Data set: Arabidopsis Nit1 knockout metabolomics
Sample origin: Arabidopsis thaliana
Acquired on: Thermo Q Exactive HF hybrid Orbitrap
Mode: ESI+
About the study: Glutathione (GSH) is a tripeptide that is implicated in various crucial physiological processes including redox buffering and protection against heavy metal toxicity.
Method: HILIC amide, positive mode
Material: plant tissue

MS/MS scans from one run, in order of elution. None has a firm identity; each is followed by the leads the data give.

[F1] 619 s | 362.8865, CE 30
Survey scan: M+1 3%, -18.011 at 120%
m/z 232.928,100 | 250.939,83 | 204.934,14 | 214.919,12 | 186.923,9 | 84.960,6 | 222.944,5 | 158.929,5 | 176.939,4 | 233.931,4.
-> Likely inorganic or metal-containing ion.

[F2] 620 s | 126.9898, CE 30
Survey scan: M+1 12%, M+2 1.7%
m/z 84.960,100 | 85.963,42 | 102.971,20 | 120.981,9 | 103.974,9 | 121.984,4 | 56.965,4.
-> Likely inorganic or metal-containing ion.

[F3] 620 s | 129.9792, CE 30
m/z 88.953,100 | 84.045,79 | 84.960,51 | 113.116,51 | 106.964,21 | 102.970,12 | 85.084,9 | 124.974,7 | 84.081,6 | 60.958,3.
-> Unknown. The spectrum may be mixed.

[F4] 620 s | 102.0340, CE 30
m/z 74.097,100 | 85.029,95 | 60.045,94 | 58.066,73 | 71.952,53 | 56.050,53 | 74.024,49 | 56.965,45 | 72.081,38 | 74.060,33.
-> Unknown. The spectrum may be mixed.

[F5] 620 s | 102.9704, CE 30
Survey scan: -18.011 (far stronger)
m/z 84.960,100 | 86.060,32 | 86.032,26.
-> Likely inorganic or metal-containing ion. A better scan would help confirm this.

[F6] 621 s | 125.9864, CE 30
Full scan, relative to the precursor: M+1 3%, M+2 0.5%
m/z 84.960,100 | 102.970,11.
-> Reads as calcium adduct ion (CaC3H4NO2+).

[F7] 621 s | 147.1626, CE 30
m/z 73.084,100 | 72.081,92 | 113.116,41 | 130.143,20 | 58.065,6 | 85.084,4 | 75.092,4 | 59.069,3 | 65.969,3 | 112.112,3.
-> No annotation. The spectrum may be mixed.

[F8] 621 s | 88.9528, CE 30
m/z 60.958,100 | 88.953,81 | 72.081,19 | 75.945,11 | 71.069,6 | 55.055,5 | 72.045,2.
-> Likely inorganic or metal-containing ion.
